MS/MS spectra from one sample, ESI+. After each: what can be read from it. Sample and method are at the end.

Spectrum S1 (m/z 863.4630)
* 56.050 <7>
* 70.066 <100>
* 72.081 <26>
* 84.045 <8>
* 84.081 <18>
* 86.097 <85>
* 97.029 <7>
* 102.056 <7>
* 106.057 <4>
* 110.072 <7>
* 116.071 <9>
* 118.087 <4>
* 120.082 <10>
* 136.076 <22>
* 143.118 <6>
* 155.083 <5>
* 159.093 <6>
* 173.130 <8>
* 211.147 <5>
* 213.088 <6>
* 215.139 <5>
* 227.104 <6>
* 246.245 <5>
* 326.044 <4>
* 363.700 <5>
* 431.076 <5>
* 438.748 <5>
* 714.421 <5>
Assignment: Likely formula C42H64N8O10 ([M+Na]+, ion C42H64N8NaO10+). This ion alone may not settle the call. RT 2.6 min.

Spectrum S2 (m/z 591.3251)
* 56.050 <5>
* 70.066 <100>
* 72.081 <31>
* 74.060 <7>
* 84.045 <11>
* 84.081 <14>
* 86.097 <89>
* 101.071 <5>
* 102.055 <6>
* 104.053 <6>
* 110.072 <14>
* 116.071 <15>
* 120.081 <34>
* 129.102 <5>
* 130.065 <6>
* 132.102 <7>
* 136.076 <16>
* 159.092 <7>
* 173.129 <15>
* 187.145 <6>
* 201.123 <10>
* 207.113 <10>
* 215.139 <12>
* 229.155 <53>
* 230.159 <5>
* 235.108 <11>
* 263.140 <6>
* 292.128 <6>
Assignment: By mass alone: 116.071 C5H10NO2+, 86.097 C5H12N+, 84.081 C5H10N+, 72.081 C4H10N+, 70.066 C4H8N+. Commonly read as 86.097 (leucine or isoleucine immonium), 70.066 (proline immonium), though other structures fit. No confident formula. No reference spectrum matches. RT 2.6 min.

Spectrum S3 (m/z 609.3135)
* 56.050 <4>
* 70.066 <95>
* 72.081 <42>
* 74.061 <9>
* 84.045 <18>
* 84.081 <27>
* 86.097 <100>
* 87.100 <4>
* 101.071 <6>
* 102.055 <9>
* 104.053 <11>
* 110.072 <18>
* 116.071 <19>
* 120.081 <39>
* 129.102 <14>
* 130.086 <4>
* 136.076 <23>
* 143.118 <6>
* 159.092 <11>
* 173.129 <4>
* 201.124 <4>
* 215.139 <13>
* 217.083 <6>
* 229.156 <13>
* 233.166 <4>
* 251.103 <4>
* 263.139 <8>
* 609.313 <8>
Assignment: By mass alone: 116.071 C5H10NO2+, 86.097 C5H12N+, 84.081 C5H10N+, 72.081 C4H10N+, 70.066 C4H8N+. Commonly read as 86.097 (leucine or isoleucine immonium), 84.081 (lysine or pipecolate immonium), 70.066 (proline immonium), though other structures fit. No confident formula. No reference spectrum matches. RT 2.6 min.

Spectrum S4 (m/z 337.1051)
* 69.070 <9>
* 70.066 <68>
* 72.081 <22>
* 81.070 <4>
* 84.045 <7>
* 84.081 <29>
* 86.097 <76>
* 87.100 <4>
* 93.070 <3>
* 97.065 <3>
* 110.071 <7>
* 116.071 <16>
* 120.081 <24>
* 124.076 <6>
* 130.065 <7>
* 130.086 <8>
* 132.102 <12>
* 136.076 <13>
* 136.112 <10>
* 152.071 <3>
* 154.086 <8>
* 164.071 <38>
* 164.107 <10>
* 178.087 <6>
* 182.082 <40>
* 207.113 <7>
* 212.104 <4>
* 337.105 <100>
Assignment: By mass alone: 116.071 C5H10NO2+, 86.097 C5H12N+, 84.081 C5H10N+, 72.081 C4H10N+, 70.066 C4H8N+. Commonly read as 86.097 (leucine or isoleucine immonium), 84.081 (lysine or pipecolate immonium), 70.066 (proline immonium), though other structures fit. No confident formula. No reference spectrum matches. RT 2.6 min.

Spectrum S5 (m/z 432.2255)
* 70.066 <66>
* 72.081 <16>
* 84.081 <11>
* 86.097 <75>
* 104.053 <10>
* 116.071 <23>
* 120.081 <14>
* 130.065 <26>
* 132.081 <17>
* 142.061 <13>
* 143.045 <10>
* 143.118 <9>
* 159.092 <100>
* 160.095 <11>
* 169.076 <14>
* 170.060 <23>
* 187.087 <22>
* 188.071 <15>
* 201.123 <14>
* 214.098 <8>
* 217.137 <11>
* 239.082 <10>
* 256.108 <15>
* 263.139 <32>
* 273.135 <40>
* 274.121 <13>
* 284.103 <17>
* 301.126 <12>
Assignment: Tentatively CCC(C)C(NC(=O)C(CC(N)=O)NC(=O)C(N)Cc1c[nH]c2ccccc12)C(=O)O or a related isomer (C21H29N5O5, [M+H]+). Likely class: Polypeptides. RT 2.6 min.

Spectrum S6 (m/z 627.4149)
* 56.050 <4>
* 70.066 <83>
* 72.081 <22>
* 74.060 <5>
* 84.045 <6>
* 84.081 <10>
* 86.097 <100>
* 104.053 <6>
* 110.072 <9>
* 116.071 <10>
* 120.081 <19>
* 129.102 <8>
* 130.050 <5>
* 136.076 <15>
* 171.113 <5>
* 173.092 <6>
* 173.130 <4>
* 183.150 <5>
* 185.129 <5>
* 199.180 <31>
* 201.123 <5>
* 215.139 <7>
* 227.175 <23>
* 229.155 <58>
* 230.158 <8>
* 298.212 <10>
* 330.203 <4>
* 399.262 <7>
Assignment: By mass alone: 116.071 C5H10NO2+, 86.097 C5H12N+, 84.081 C5H10N+, 72.081 C4H10N+, 70.066 C4H8N+. Commonly read as 86.097 (leucine or isoleucine immonium), 70.066 (proline immonium), though other structures fit. No confident formula. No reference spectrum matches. RT 2.6 min.

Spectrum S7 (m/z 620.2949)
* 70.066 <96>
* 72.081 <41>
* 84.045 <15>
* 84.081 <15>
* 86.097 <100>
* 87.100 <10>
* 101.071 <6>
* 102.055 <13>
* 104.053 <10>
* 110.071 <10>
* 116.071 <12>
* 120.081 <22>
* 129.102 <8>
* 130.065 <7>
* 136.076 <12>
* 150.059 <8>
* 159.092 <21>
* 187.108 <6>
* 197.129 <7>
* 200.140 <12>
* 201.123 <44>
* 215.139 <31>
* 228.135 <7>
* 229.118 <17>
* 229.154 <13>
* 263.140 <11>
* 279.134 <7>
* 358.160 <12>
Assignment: By mass alone: 159.092 C10H11N2+, 86.097 C5H12N+, 84.081 C5H10N+, 72.081 C4H10N+, 70.066 C4H8N+. Commonly read as 159.092 (tryptophan immonium), 86.097 (leucine or isoleucine immonium), 84.081 (lysine or pipecolate immonium), though other structures fit. No confident formula. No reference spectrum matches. RT 2.6 min.

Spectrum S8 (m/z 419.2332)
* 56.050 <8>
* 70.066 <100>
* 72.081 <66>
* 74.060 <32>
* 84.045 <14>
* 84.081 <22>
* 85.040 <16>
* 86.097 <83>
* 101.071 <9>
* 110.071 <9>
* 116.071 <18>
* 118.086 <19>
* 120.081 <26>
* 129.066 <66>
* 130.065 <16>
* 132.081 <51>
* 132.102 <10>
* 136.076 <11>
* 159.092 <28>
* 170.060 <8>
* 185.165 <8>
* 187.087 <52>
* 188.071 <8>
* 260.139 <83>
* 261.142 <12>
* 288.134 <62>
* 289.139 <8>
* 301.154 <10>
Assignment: By mass alone: 132.081 C9H10N+, 129.066 C5H9N2O2+, 86.097 C5H12N+, 72.081 C4H10N+, 70.066 C4H8N+. Commonly read as 86.097 (leucine or isoleucine immonium), 70.066 (proline immonium), though other structures fit. Candidate ion formulas, none certain: C26H31N2O3+ 0.39. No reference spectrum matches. RT 2.6 min.

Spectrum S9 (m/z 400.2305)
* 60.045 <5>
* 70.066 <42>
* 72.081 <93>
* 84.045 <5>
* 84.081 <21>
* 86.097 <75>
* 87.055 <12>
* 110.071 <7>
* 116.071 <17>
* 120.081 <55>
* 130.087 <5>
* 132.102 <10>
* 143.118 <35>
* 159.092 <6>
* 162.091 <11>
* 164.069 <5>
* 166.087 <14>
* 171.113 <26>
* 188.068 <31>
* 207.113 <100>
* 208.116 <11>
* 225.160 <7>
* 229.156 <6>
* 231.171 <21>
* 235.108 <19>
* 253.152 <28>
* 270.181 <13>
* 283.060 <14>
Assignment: By mass alone: 116.071 C5H10NO2+, 86.097 C5H12N+, 84.081 C5H10N+, 72.081 C4H10N+, 70.066 C4H8N+. Commonly read as 86.097 (leucine or isoleucine immonium), 84.081 (lysine or pipecolate immonium), 70.066 (proline immonium), though other structures fit. No confident formula. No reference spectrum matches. RT 2.7 min.

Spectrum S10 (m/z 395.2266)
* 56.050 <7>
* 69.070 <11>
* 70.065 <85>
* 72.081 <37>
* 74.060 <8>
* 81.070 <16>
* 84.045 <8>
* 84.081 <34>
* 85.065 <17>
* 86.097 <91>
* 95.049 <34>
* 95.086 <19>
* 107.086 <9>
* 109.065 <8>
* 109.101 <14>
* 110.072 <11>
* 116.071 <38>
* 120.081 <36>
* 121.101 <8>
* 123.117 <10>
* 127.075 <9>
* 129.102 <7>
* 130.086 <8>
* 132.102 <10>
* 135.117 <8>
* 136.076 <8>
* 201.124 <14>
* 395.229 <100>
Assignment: Likely formula C17H32N4O5 ([M+Na]+, ion C17H32N4NaO5+). This ion alone may not settle the call. RT 2.7 min.

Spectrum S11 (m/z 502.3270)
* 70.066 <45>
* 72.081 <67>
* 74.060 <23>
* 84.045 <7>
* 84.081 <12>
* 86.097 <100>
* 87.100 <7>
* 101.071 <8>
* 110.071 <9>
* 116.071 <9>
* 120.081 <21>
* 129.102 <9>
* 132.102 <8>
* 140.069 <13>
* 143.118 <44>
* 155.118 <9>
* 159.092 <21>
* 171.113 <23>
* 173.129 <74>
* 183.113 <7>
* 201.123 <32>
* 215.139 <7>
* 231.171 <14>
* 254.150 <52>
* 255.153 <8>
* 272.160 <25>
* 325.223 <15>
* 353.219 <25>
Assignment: By mass alone: 159.092 C10H11N2+, 86.097 C5H12N+, 74.060 C3H8NO+, 72.081 C4H10N+, 70.066 C4H8N+. Commonly read as 159.092 (tryptophan immonium), 86.097 (leucine or isoleucine immonium), 70.066 (proline immonium), though other structures fit. Candidate ion formulas, none certain: C28H44N3O5+ 0.12. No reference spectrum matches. RT 2.7 min.

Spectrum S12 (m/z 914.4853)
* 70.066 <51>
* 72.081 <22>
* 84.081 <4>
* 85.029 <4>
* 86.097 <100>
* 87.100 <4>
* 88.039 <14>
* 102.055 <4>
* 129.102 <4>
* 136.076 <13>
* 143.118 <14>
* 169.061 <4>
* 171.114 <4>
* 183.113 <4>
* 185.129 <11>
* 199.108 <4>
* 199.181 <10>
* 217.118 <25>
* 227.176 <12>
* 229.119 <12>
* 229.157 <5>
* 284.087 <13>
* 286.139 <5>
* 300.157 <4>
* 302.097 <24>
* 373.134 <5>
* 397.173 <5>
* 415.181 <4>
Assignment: Tentative composition C40H68N9O15+. RT 2.7 min.

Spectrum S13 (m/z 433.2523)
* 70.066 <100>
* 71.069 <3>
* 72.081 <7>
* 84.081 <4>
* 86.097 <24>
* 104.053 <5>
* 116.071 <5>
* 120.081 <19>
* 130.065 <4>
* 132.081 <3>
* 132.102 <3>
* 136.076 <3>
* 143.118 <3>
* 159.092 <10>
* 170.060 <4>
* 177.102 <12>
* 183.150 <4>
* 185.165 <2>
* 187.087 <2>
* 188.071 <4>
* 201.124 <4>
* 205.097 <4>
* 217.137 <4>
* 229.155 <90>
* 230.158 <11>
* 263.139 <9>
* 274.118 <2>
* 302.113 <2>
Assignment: By mass alone: 159.092 C10H11N2+, 116.071 C5H10NO2+, 86.097 C5H12N+, 72.081 C4H10N+, 70.066 C4H8N+. Commonly read as 86.097 (leucine or isoleucine immonium), 70.066 (proline immonium), though other structures fit. Candidate ion formulas, none certain: C24H37N2O3S+ 0.22. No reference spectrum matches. RT 2.7 min.

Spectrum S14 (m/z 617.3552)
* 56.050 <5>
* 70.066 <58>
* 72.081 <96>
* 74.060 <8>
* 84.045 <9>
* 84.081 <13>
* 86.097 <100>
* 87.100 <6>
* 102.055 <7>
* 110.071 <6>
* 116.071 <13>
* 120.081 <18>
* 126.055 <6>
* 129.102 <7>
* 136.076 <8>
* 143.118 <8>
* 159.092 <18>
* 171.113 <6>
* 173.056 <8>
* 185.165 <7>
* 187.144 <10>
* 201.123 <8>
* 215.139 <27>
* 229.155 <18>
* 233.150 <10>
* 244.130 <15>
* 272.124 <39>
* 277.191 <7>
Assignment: Peaks explained: 86.097 C5H12N+, 72.081 C4H10N+. Tentative composition C27H49N6O10+. RT 2.7 min.

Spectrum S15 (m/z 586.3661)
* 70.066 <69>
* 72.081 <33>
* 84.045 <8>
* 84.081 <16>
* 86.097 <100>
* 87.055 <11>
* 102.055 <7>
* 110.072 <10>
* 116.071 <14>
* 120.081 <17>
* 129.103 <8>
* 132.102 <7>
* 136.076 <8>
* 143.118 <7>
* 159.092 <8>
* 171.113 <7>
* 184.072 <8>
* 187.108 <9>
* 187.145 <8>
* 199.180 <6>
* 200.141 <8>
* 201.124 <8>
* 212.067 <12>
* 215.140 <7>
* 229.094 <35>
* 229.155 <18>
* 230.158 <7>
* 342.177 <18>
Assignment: By mass alone: 116.071 C5H10NO2+, 86.097 C5H12N+, 84.081 C5H10N+, 72.081 C4H10N+, 70.066 C4H8N+. Commonly read as 84.081 (lysine or pipecolate immonium), 70.066 (proline immonium), though other structures fit. No confident formula. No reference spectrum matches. RT 2.7 min.

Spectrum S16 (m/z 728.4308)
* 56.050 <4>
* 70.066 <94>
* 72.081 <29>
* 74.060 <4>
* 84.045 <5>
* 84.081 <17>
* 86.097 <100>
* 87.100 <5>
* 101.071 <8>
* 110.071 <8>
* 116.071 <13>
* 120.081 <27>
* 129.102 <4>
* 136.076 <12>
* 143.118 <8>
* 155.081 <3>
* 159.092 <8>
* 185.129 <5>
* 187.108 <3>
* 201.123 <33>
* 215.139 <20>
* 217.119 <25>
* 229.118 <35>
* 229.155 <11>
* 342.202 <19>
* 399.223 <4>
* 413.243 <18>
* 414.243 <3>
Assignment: By mass alone: 116.071 C5H10NO2+, 86.097 C5H12N+, 84.081 C5H10N+, 72.081 C4H10N+, 70.066 C4H8N+. Commonly read as 86.097 (leucine or isoleucine immonium), 84.081 (lysine or pipecolate immonium), 70.066 (proline immonium), though other structures fit. No confident formula. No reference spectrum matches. RT 2.7 min.

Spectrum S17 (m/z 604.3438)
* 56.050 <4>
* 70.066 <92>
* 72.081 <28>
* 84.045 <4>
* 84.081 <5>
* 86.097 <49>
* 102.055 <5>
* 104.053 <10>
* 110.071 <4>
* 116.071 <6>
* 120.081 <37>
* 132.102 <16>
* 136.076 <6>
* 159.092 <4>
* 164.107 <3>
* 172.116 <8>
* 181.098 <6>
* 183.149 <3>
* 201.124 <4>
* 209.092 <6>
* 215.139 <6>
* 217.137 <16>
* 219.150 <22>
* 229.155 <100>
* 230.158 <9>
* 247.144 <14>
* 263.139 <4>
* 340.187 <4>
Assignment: By mass alone: 116.071 C5H10NO2+, 86.097 C5H12N+, 84.081 C5H10N+, 72.081 C4H10N+, 70.066 C4H8N+. Commonly read as 86.097 (leucine or isoleucine immonium), 70.066 (proline immonium), though other structures fit. No confident formula. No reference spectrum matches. RT 2.7 min.

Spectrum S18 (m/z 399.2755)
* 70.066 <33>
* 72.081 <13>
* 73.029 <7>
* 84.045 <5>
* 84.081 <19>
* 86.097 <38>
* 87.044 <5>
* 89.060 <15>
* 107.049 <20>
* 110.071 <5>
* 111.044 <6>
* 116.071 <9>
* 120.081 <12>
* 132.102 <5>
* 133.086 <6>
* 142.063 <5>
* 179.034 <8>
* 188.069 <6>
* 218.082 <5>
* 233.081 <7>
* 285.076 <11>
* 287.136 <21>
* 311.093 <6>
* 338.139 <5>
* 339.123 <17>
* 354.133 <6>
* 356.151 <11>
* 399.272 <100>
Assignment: By mass alone: 89.060 C4H9O2+, 86.097 C5H12N+, 84.081 C5H10N+, 72.081 C4H10N+, 70.066 C4H8N+. Commonly read as 89.060 (polyethylene glycol unit), 86.097 (leucine or isoleucine immonium), 84.081 (lysine or pipecolate immonium), though other structures fit. No confident formula. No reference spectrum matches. RT 2.7 min.

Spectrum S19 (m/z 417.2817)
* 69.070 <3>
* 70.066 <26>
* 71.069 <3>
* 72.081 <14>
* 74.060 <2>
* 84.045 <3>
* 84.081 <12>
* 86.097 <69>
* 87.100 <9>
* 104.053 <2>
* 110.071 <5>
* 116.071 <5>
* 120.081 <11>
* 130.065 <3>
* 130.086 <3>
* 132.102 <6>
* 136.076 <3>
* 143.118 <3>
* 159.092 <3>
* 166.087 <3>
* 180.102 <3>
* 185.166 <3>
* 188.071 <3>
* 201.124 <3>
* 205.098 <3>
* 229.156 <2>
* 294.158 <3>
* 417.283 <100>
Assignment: By mass alone: 116.071 C5H10NO2+, 86.097 C5H12N+, 84.081 C5H10N+, 72.081 C4H10N+, 70.066 C4H8N+. Commonly read as 86.097 (leucine or isoleucine immonium), 84.081 (lysine or pipecolate immonium), 70.066 (proline immonium), though other structures fit. No confident formula. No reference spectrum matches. RT 2.7 min.

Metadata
Species: Mus musculus
Instrument: QExactive
Run details: strain: DBA/2J; time: 1 week; material: feces
Dataset: Mouse Paroxetine administration
